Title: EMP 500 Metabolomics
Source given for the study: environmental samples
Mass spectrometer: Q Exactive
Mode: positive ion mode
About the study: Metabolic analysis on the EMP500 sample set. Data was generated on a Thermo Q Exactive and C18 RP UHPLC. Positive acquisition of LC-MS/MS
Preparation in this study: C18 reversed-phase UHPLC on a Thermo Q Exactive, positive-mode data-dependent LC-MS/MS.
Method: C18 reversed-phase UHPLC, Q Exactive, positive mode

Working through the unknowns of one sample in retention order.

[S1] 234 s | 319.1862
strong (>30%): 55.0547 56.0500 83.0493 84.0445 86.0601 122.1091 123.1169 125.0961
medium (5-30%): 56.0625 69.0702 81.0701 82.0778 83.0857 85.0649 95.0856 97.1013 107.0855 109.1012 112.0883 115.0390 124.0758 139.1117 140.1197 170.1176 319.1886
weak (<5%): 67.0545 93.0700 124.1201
C14H27N2O6+; most likely C14H23NO6 as [M+NH4]+. No structure assigned. This ion alone may not settle the call.
Annotated peaks: 55.0547: C4H7+ | 56.0500: C3H6N+ | 67.0545: C5H7+ | 69.0702: C5H9+ | 81.0701: C6H9+ | 83.0493: C5H7O+ | 83.0857: C6H11+ | 84.0445: C4H6NO+ | 85.0649: C5H9O+ | 86.0601: C4H8NO+ | 95.0856: C7H11+ | 97.1013: C7H13+ | 107.0855: C8H11+ | 109.1012: C8H13+ | 115.0390: C5H7O3+ | 123.1169: C9H15+ | 124.0758: C7H10NO+ | 125.0961: C8H13O+ | 139.1117: C9H15O+ | 170.1176: C9H16NO2+ | 319.1886: C14H27N2O6+ (precursor)

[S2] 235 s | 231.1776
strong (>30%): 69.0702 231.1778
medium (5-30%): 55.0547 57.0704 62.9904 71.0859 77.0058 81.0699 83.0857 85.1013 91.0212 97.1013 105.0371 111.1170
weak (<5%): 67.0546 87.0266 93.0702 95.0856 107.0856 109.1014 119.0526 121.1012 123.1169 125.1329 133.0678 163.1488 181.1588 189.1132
C13H27OS+; most likely C13H26OS as [M+H]+. No structure assigned.
Chance of each structure for C13H26OS [M+H]+: 1-sulfinyltridecane, CCCCCCCCCCCCC=S=O (0.11) | not listed (0.89)
Annotated peaks: 55.0547: C4H7+ | 57.0704: C4H9+ | 62.9904: CH3OS+ | 67.0546: C5H7+ | 69.0702: C5H9+ | 71.0859: C5H11+ | 77.0058: C2H5OS+ | 81.0699: C6H9+ | 83.0857: C6H11+ | 85.1013: C6H13+ | 91.0212: C3H7OS+ | 93.0702: C7H9+ | 95.0856: C7H11+ | 97.1013: C7H13+ | 105.0371: C4H9OS+ | 107.0856: C8H11+ | 109.1014: C8H13+ | 111.1170: C8H15+ | 119.0526: C5H11OS+ | 121.1012: C9H13+ | 123.1169: C9H15+ | 125.1329: C9H17+ | 133.0678: C6H13OS+ (loss of C7H14) | 163.1488: C12H19+ (loss of CH8OS) | 181.1588: C12H21O+ (loss of CH6S) | 231.1778: C13H27OS+ (precursor)

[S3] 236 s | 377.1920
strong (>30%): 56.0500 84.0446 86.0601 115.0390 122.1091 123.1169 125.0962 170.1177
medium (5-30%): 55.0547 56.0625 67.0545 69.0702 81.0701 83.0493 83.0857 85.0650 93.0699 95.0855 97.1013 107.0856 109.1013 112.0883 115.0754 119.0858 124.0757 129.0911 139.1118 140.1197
Ion formula probably C19H30NaO6+. This scan alone may not settle the call.
Annotated peaks: 55.0547: C4H7+ | 67.0545: C5H7+ | 69.0702: C5H9+ | 81.0701: C6H9+ | 83.0493: C5H7O+ | 83.0857: C6H11+ | 85.0650: C5H9O+ | 93.0699: C7H9+ | 95.0855: C7H11+ | 97.1013: C7H13+ | 107.0856: C8H11+ | 109.1013: C8H13+ | 115.0390: C5H7O3+ | 115.0754: C6H11O2+ | 119.0858: C9H11+ | 123.1169: C9H15+ | 125.0962: C8H13O+ | 129.0911: C7H13O2+ | 139.1118: C9H15O+

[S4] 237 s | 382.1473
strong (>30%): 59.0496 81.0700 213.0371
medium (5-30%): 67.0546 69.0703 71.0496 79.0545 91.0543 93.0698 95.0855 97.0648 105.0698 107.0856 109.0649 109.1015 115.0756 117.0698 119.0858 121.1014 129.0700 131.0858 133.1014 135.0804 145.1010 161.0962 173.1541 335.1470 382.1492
Fragments with one fitting formula: 145.1010 C11H13+, 133.1014 C10H13+, 131.0858 C10H11+, 129.0700 C10H9+, 121.1014 C9H13+, 119.0858 C9H11+, 117.0698 C9H9+, 109.1015 C8H13+, 107.0856 C8H11+, 105.0698 C8H9+, 95.0855 C7H11+, 93.0698 C7H9+, 91.0543 C7H7+, 81.0700 C6H9+, 79.0545 C6H7+, 69.0703 C5H9+, 67.0546 C5H7+, 59.0496 C3H7O+. Ranked ion formulas (unconfirmed): C22H24NO3S+ (score 0.38, explains 100%). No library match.

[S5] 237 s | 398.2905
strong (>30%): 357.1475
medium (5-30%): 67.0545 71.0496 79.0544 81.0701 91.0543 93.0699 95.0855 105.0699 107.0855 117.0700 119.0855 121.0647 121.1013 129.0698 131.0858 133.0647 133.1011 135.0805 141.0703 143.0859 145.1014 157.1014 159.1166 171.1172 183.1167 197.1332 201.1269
C22H40NO5+; most likely C22H36O5 as [M+NH4]+. No structure assigned.
Annotated peaks: 67.0545: C5H7+ | 71.0496: C4H7O+ | 79.0544: C6H7+ | 81.0701: C6H9+ | 91.0543: C7H7+ | 93.0699: C7H9+ | 95.0855: C7H11+ | 105.0699: C8H9+ | 107.0855: C8H11+ | 117.0700: C9H9+ | 119.0855: C9H11+ | 121.0647: C8H9O+ | 121.1013: C9H13+ | 129.0698: C10H9+ | 131.0858: C10H11+ | 133.0647: C9H9O+ | 133.1011: C10H13+ | 135.0805: C9H11O+ | 141.0703: C11H9+ | 143.0859: C11H11+ | 145.1014: C11H13+ | 157.1014: C12H13+ | 159.1166: C12H15+ | 171.1172: C13H15+ | 183.1167: C14H15+ | 197.1332: C15H17+ | 201.1269: C14H17O+

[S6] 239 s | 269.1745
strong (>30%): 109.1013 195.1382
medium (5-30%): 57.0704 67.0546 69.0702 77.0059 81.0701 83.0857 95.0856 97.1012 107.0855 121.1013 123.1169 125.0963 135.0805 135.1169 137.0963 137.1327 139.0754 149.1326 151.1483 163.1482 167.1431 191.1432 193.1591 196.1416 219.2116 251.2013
C15H25O4+; most likely C15H24O4 as [M+H]+. No structure assigned.
Annotated peaks: 57.0704: C4H9+ | 67.0546: C5H7+ | 69.0702: C5H9+ | 81.0701: C6H9+ | 83.0857: C6H11+ | 95.0856: C7H11+ | 97.1012: C7H13+ | 107.0855: C8H11+ | 109.1013: C8H13+ | 121.1013: C9H13+ | 123.1169: C9H15+ | 125.0963: C8H13O+ | 135.0805: C9H11O+ | 135.1169: C10H15+ | 137.0963: C9H13O+ | 137.1327: C10H17+ | 139.0754: C8H11O2+ | 149.1326: C11H17+ | 151.1483: C11H19+ | 163.1482: C12H19+ | 167.1431: C11H19O+ | 191.1432: C13H19O+ (loss of C2H6O3) | 193.1591: C13H21O+ (loss of C2H4O3) | 195.1382: C12H19O2+ (loss of C3H6O2)

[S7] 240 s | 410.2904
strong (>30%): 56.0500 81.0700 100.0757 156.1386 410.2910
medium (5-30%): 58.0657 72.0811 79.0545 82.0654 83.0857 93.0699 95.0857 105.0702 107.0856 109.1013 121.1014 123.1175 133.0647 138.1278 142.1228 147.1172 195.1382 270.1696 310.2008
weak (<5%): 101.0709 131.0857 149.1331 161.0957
Ion formula probably C23H40NO5+.
Annotated peaks: 56.0500: C3H6N+ | 58.0657: C3H8N+ | 72.0811: C4H10N+ | 79.0545: C6H7+ | 81.0700: C6H9+ | 82.0654: C5H8N+ | 83.0857: C6H11+ | 93.0699: C7H9+ | 95.0857: C7H11+ | 100.0757: C5H10NO+ | 105.0702: C8H9+ | 107.0856: C8H11+ | 109.1013: C8H13+ | 121.1014: C9H13+ | 123.1175: C9H15+ | 131.0857: C10H11+ | 133.0647: C9H9O+ | 138.1278: C9H16N+ | 142.1228: C8H16NO+ | 147.1172: C11H15+ | 149.1331: C11H17+ | 156.1386: C9H18NO+ | 161.0957: C11H13O+ | 195.1382: C12H19O2+ | 270.1696: C14H24NO4+ | 310.2008: C17H28NO4+ | 410.2910: C23H40NO5+ (precursor)

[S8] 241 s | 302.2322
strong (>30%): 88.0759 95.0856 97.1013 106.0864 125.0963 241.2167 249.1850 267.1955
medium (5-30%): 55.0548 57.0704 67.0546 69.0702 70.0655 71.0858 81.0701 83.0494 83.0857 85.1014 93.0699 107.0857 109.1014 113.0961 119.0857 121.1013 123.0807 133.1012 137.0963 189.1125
Ion formula probably C16H32NO4+.
Annotated peaks: 55.0548: C4H7+ | 57.0704: C4H9+ | 67.0546: C5H7+ | 69.0702: C5H9+ | 70.0655: C4H8N+ | 71.0858: C5H11+ | 81.0701: C6H9+ | 83.0494: C5H7O+ | 83.0857: C6H11+ | 85.1014: C6H13+ | 88.0759: C4H10NO+ | 93.0699: C7H9+ | 95.0856: C7H11+ | 97.1013: C7H13+ | 106.0864: C4H12NO2+ | 107.0857: C8H11+ | 109.1014: C8H13+ | 113.0961: C7H13O+ | 119.0857: C9H11+ | 121.1013: C9H13+ | 123.0807: C8H11O+ | 125.0963: C8H13O+ | 133.1012: C10H13+ | 137.0963: C9H13O+ | 189.1125: C9H17O4+ | 241.2167: C15H29O2+ (loss of CH3NO2) | 249.1850: C16H25O2+ (loss of 2 H2O + NH3) | 267.1955: C16H27O3+ (loss of H2O + NH3)

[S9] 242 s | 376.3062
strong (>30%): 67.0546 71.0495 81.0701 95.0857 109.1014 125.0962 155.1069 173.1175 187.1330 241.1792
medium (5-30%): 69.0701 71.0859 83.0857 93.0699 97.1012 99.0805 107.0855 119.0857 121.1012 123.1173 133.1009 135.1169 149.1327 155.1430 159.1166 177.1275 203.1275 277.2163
C20H42NO5+; most likely C20H38O5 as [M+NH4]+. No structure assigned. Likely class: Fatty Acyls.
Annotated peaks: 67.0546: C5H7+ | 69.0701: C5H9+ | 71.0495: C4H7O+ | 71.0859: C5H11+ | 81.0701: C6H9+ | 83.0857: C6H11+ | 93.0699: C7H9+ | 95.0857: C7H11+ | 97.1012: C7H13+ | 99.0805: C6H11O+ | 107.0855: C8H11+ | 109.1014: C8H13+ | 119.0857: C9H11+ | 121.1012: C9H13+ | 123.1173: C9H15+ | 125.0962: C8H13O+ | 133.1009: C10H13+ | 135.1169: C10H15+ | 149.1327: C11H17+ | 155.1069: C9H15O2+ | 155.1430: C10H19O+ | 159.1166: C12H15+ | 173.1175: C9H17O3+ | 177.1275: C12H17O+ | 187.1330: C10H19O3+ | 203.1275: C10H19O4+ | 277.2163: C18H29O2+ (loss of C2H13NO3)

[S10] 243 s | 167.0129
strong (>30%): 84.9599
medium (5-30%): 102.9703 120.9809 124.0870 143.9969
Likely inorganic or metal-containing ion.

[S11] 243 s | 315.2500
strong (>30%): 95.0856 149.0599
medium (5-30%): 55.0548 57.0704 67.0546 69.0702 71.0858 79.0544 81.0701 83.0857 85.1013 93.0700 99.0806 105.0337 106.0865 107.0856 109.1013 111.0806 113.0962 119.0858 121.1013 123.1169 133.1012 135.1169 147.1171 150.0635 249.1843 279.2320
C18H35O4+; most likely C18H34O4 as [M+H]+. No structure assigned. Likely class: Fatty Acyls.
Annotated peaks: 55.0548: C4H7+ | 57.0704: C4H9+ | 67.0546: C5H7+ | 69.0702: C5H9+ | 71.0858: C5H11+ | 79.0544: C6H7+ | 81.0701: C6H9+ | 83.0857: C6H11+ | 85.1013: C6H13+ | 93.0700: C7H9+ | 95.0856: C7H11+ | 99.0806: C6H11O+ | 105.0337: C7H5O+ | 107.0856: C8H11+ | 109.1013: C8H13+ | 111.0806: C7H11O+ | 113.0962: C7H13O+ | 119.0858: C9H11+ | 121.1013: C9H13+ | 123.1169: C9H15+ | 133.1012: C10H13+ | 135.1169: C10H15+ | 147.1171: C11H15+ | 249.1843: C16H25O2+ (loss of C2H10O2) | 279.2320: C18H31O2+ (loss of 2 H2O)

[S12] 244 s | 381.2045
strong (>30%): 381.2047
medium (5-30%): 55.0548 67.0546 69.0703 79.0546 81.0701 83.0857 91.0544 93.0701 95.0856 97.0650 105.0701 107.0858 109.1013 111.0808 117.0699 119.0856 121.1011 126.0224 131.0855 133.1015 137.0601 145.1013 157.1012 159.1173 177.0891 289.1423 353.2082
Ion formula probably C22H30NaO4+. This scan alone may not settle the call.
Chance of each structure for C22H30O4 [M+Na]+: Canrenoic acid, CC12CCC(=O)C=C1C=CC1C2CCC2(C)C1CCC2(O)CCC(=O)O (0.16) | not listed (0.84)
Annotated peaks: 55.0548: C4H7+ | 67.0546: C5H7+ | 69.0703: C5H9+ | 79.0546: C6H7+ | 81.0701: C6H9+ | 83.0857: C6H11+ | 91.0544: C7H7+ | 93.0701: C7H9+ | 95.0856: C7H11+ | 97.0650: C6H9O+ | 105.0701: C8H9+ | 107.0858: C8H11+ | 109.1013: C8H13+ | 111.0808: C7H11O+ | 117.0699: C9H9+ | 119.0856: C9H11+ | 121.1011: C9H13+ | 131.0855: C10H11+ | 133.1015: C10H13+ | 137.0601: C8H9O2+ | 145.1013: C11H13+ | 157.1012: C12H13+ | 159.1173: C12H15+ | 177.0891: C9H14NaO2+ | 353.2082: C21H30NaO3+ (loss of CO) | 381.2047: C22H30NaO4+ (precursor)

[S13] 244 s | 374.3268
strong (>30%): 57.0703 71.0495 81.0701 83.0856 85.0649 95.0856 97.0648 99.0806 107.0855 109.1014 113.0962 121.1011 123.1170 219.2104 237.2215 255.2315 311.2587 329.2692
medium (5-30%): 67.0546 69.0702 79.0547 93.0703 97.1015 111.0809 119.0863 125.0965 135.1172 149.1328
Ion formula C21H44NO4+; adduct and structure open.
Annotated peaks: 57.0703: C4H9+ | 67.0546: C5H7+ | 69.0702: C5H9+ | 71.0495: C4H7O+ | 79.0547: C6H7+ | 81.0701: C6H9+ | 83.0856: C6H11+ | 85.0649: C5H9O+ | 93.0703: C7H9+ | 95.0856: C7H11+ | 97.0648: C6H9O+ | 97.1015: C7H13+ | 99.0806: C6H11O+ | 107.0855: C8H11+ | 109.1014: C8H13+ | 111.0809: C7H11O+ | 113.0962: C7H13O+ | 119.0863: C9H11+ | 121.1011: C9H13+ | 123.1170: C9H15+ | 125.0965: C8H13O+ | 135.1172: C10H15+ | 149.1328: C11H17+ | 255.2315: C16H31O2+ | 311.2587: C19H35O3+ (loss of C2H9NO) | 329.2692: C19H37O4+ (loss of C2H7N)

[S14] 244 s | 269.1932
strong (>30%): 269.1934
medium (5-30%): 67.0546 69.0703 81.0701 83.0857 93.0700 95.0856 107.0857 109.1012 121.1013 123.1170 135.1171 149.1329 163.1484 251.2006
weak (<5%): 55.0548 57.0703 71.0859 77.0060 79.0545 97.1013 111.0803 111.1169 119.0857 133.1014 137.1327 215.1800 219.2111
Fragments with one fitting formula: 163.1484 C12H19+, 149.1329 C11H17+, 137.1327 C10H17+, 135.1171 C10H15+, 123.1170 C9H15+, 121.1013 C9H13+, 111.1169 C8H15+, 109.1012 C8H13+, 107.0857 C8H11+, 97.1013 C7H13+, 95.0856 C7H11+, 93.0700 C7H9+, 83.0857 C6H11+, 81.0701 C6H9+, 79.0545 C6H7+, 71.0859 C5H11+, 69.0703 C5H9+, 67.0546 C5H7+, 57.0703 C4H9+, 55.0548 C4H7+. Ranked ion formulas (unconfirmed): C16H29OS+ (score 0.35, explains 95%). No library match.

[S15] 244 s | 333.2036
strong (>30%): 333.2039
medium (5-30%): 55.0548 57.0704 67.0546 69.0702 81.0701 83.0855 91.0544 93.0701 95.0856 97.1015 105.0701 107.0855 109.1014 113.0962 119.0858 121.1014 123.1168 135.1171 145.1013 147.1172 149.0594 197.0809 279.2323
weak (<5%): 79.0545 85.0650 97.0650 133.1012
C18H30NaO4+; most likely C18H30O4 as [M+Na]+. No structure assigned.
Annotated peaks: 55.0548: C4H7+ | 57.0704: C4H9+ | 67.0546: C5H7+ | 69.0702: C5H9+ | 79.0545: C6H7+ | 81.0701: C6H9+ | 83.0855: C6H11+ | 85.0650: C5H9O+ | 91.0544: C7H7+ | 93.0701: C7H9+ | 95.0856: C7H11+ | 97.0650: C6H9O+ | 97.1015: C7H13+ | 105.0701: C8H9+ | 107.0855: C8H11+ | 109.1014: C8H13+ | 113.0962: C7H13O+ | 119.0858: C9H11+ | 121.1014: C9H13+ | 123.1168: C9H15+ | 133.1012: C10H13+ | 135.1171: C10H15+ | 145.1013: C11H13+ | 147.1172: C11H15+ | 149.0594: C9H9O2+ | 197.0809: C10H13O4+ | 333.2039: C18H30NaO4+ (precursor)

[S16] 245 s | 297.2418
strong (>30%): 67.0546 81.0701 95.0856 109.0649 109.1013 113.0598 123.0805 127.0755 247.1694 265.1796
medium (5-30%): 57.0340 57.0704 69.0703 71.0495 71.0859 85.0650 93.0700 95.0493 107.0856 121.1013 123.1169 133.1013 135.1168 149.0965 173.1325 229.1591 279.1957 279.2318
A weak lead: FA 18:2;O, C18H32O3, [M+H]+. This scan alone may not settle the call.
Annotated peaks: 57.0340: C3H5O+ | 57.0704: C4H9+ | 67.0546: C5H7+ | 69.0703: C5H9+ | 71.0495: C4H7O+ | 71.0859: C5H11+ | 81.0701: C6H9+ | 85.0650: C5H9O+ | 93.0700: C7H9+ | 95.0493: C6H7O+ | 95.0856: C7H11+ | 107.0856: C8H11+ | 109.0649: C7H9O+ | 109.1013: C8H13+ | 113.0598: C6H9O2+ | 121.1013: C9H13+ | 123.0805: C8H11O+ | 123.1169: C9H15+ | 127.0755: C7H11O2+ | 133.1013: C10H13+ | 135.1168: C10H15+ | 149.0965: C10H13O+ | 279.2318: C18H31O2+ (loss of H2O)

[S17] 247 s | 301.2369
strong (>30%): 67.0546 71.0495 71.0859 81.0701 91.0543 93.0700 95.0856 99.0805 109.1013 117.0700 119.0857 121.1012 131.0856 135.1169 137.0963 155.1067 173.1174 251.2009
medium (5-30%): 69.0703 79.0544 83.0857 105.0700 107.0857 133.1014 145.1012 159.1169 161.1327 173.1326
C17H33O4+; most likely C17H32O4 as [M+H]+. No structure assigned.
Annotated peaks: 67.0546: C5H7+ | 69.0703: C5H9+ | 71.0495: C4H7O+ | 71.0859: C5H11+ | 79.0544: C6H7+ | 81.0701: C6H9+ | 83.0857: C6H11+ | 91.0543: C7H7+ | 93.0700: C7H9+ | 95.0856: C7H11+ | 99.0805: C6H11O+ | 105.0700: C8H9+ | 107.0857: C8H11+ | 109.1013: C8H13+ | 117.0700: C9H9+ | 119.0857: C9H11+ | 121.1012: C9H13+ | 131.0856: C10H11+ | 133.1014: C10H13+ | 135.1169: C10H15+ | 137.0963: C9H13O+ | 145.1012: C11H13+ | 155.1067: C9H15O2+ | 159.1169: C12H15+ | 161.1327: C12H17+ | 173.1174: C9H17O3+ | 251.2009: C16H27O2+ (loss of CH6O2)

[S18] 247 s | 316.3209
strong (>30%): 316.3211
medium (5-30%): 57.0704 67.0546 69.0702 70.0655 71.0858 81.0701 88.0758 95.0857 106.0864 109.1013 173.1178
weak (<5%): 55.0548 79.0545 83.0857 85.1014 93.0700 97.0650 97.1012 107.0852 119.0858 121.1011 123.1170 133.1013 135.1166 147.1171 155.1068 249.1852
Ion formula probably C19H42NO2+. This scan alone may not settle the call.
Annotated peaks: 55.0548: C4H7+ | 57.0704: C4H9+ | 67.0546: C5H7+ | 69.0702: C5H9+ | 71.0858: C5H11+ | 79.0545: C6H7+ | 81.0701: C6H9+ | 83.0857: C6H11+ | 85.1014: C6H13+ | 93.0700: C7H9+ | 95.0857: C7H11+ | 97.0650: C6H9O+ | 97.1012: C7H13+ | 107.0852: C8H11+ | 109.1013: C8H13+ | 121.1011: C9H13+ | 123.1170: C9H15+ | 135.1166: C10H15+ | 316.3211: C19H42NO2+ (precursor)

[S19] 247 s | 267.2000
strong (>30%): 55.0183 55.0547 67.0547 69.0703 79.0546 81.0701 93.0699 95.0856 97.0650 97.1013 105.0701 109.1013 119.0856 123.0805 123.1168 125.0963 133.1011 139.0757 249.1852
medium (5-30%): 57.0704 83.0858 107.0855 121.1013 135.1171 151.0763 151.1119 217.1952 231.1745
Fragments with one fitting formula: 67.0547 C5H7+, 57.0704 C4H9+, 55.0547 C4H7+, 55.0183 C3H3O+. No confident formula. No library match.
